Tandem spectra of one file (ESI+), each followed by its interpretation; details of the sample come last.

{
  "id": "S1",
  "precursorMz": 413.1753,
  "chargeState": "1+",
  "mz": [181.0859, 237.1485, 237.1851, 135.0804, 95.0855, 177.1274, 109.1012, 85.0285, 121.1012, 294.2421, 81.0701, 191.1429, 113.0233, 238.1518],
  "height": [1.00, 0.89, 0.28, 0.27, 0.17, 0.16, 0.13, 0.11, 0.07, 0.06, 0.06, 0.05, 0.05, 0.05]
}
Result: Small ions: 121.1012 C9H13+, 113.0233 C5H5O3+, 109.1012 C8H13+, 95.0855 C7H11+, 85.0285 C4H5O2+, 81.0701 C6H9+. Formula candidates: C15H29N2O11+ (89% of fragment height). RT 3.4 min.

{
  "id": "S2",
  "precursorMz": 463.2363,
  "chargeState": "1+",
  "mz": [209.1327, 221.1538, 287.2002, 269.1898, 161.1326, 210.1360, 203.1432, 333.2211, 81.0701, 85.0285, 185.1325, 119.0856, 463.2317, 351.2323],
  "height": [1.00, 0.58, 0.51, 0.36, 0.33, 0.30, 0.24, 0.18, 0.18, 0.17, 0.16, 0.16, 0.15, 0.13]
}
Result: Small ions: 161.1326 C12H17+, 119.0856 C9H11+, 85.0285 C4H5O2+, 81.0701 C6H9+. Formula candidates: C24H36N2O5P+ (100% of fragment height). RT 3.4 min.

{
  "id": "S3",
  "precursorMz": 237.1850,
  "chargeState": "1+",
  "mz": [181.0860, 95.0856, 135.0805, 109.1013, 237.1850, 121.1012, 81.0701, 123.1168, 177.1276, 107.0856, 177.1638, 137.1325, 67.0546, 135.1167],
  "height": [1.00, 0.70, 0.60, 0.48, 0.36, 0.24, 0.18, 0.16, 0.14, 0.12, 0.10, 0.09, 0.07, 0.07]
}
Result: Likely formula C15H24O2 ([M+H]+, ion C15H25O2+). RT 3.4 min.
Structure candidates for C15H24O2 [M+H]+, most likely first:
- farnesoic acid, CC(C)=CCCC(C)=CCCC(C)=CC(=O)O, p=0.08
- Sanghuanglin, C=C1CCCC(C)(C)C1CCC(C)=CC(=O)O, p=0.05
- other, p=0.87
Annotated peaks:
- 237.1850 precursor
- 177.1638 C13H21+ (C2H4O2 lost)
- 177.1276 C12H17O+ (C3H8O lost)
- 137.1325 C10H17+
- 135.1167 C10H15+
- 135.0805 C9H11O+
- 123.1168 C9H15+
- 121.1012 C9H13+
- 109.1013 C8H13+
- 107.0856 C8H11+
- 95.0856 C7H11+
- 81.0701 C6H9+
- 67.0546 C5H7+

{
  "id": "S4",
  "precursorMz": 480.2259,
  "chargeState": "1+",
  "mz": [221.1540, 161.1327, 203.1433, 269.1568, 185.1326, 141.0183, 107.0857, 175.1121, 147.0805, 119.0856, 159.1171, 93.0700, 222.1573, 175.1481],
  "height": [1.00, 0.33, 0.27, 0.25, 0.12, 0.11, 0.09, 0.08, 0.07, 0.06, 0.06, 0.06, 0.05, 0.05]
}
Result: Small ions: 161.1327 C12H17+, 159.1171 C12H15+, 119.0856 C9H11+, 107.0857 C8H11+, 93.0700 C7H9+. RT 3.4 min.

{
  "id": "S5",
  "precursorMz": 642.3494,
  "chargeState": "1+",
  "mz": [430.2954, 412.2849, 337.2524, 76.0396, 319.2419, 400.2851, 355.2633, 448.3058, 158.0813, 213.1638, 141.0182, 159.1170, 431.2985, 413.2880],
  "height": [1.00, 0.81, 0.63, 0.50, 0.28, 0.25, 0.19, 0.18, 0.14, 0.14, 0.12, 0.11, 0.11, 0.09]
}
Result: Tentatively CC(CCC(=O)NCC(=O)O)C1CCC2C3C(O)CC4CC(OC5OC(C(=O)O)C(O)C(O)C5O)CCC4(C)C3CC(O)C12C or a related isomer (C32H51NO12, [M+H]+). Likely class: Steroids and steroid derivatives. RT 3.4 min.
Structure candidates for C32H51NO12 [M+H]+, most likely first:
- CC(CCC(=O)NCC(=O)O)C1CCC2C3C(O)CC4CC(OC5OC(C(=O)O)C(O)C(O)C5O)CCC4(C)C3CC(O)C12C, p=0.09
- CC(CCC(=O)NCC(=O)O)C1CCC2C3CCC4CC(OC5OC(C(=O)O)C(O)C(O)C5O)CC(O)C4(C)C3CC(O)C12C, p=0.04
- CC(CCC(=O)NCC(=O)O)C1CCC2C3C(O)CC4CC(O)CCC4(C)C3CC(OC3OC(C(=O)O)C(O)C(O)C3O)C12C (in silico), p=0.03
- other, p=0.84
Annotated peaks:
- 448.3058 C26H42NO5+
- 430.2954 C26H40NO4+
- 412.2849 C26H38NO3+
- 400.2851 C25H38NO3+
- 355.2633 C24H35O2+
- 337.2524 C24H33O+
- 319.2419 C24H31+
- 213.1638 C16H21+
- 159.1170 C12H15+
- 158.0813 C7H12NO3+
- 141.0182 C6H5O4+
- 76.0396 C2H6NO2+

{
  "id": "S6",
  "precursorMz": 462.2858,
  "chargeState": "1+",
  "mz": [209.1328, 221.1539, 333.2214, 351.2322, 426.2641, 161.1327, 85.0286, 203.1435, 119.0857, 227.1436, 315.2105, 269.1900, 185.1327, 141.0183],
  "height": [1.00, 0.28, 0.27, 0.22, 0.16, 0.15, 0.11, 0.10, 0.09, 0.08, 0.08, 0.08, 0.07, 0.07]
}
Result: Likely formula C26H39NO6 ([M+H]+, ion C26H40NO6+). Likely class: Steroids and steroid derivatives. RT 3.5 min.
Structure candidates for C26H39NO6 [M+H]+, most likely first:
- CC(CCC(=O)NCC(=O)O)C1CCC2C3C(O)CC4=CC(=O)CCC4(C)C3CC(O)C12C (in silico), p=0.10
- other, p=0.90
Annotated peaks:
- 426.2641 C26H36NO4+ (2 H2O lost)
- 351.2322 C24H31O2+
- 333.2214 C24H29O+
- 315.2105 C24H27+
- 269.1900 C19H25O+
- 227.1436 C16H19O+
- 221.1539 C14H21O2+
- 209.1328 C16H17+
- 203.1435 C14H19O+
- 185.1327 C14H17+
- 161.1327 C12H17+
- 141.0183 C6H5O4+
- 119.0857 C9H11+
- 85.0286 C4H5O2+

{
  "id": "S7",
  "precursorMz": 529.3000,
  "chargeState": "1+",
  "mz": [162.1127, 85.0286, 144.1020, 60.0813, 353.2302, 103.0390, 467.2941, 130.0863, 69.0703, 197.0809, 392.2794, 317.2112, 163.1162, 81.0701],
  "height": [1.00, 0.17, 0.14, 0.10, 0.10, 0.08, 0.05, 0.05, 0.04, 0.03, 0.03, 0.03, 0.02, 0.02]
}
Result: Small ions: 162.1127 C7H16NO3+, 144.1020 C7H14NO2+, 103.0390 C4H7O3+, 85.0286 C4H5O2+, 60.0813 C3H10N+. Commonly read as 85.0286 (the acylcarnitine marker), though other structures fit. RT 3.5 min.

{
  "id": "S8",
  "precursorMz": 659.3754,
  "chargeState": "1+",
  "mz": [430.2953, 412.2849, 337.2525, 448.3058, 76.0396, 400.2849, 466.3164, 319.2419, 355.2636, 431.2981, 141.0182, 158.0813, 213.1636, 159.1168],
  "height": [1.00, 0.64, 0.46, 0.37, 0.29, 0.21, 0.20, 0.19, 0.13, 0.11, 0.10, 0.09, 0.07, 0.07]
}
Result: Tentatively CC(CCC(=O)NCC(=O)O)C1CCC2C3C(O)CC4CC(OC5OC(C(=O)O)C(O)C(O)C5O)CCC4(C)C3CC(O)C12C or a related isomer (C32H51NO12, [M+NH4]+). Likely class: Steroids and steroid derivatives. RT 3.5 min.
Structure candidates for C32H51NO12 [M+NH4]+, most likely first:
- CC(CCC(=O)NCC(=O)O)C1CCC2C3CCC4CC(OC5OC(C(=O)O)C(O)C(O)C5O)CC(O)C4(C)C3CC(O)C12C, p=0.05
- CC(CCC(=O)NCC(=O)O)C1CCC2C3C(O)CC4CC(OC5OC(C(=O)O)C(O)C(O)C5O)CCC4(C)C3CC(O)C12C, p=0.04
- CC(CCC(=O)NCC(=O)O)C1CCC2C3C(OC4OC(C(=O)O)C(O)C(O)C4O)C(O)C4CC(O)CCC4(C)C3CCC12C (in silico), p=0.03
- other, p=0.88
Annotated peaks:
- 466.3164 C26H44NO6+
- 448.3058 C26H42NO5+
- 430.2953 C26H40NO4+
- 400.2849 C25H38NO3+
- 355.2636 C24H35O2+
- 337.2525 C24H33O+
- 319.2419 C24H31+
- 213.1636 C16H21+
- 159.1168 C12H15+
- 158.0813 C7H12NO3+
- 141.0182 C6H5O4+
- 76.0396 C2H6NO2+

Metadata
Source: Homo sapiens
Instrument: Q Exactive
Extract: methanol
Material: urine
Method: C18 positive ESI, Q Exactive
Clinical group: healthy
Title: Amerindians UrbanizationGradient
Tags: feces, urine, skin, urban
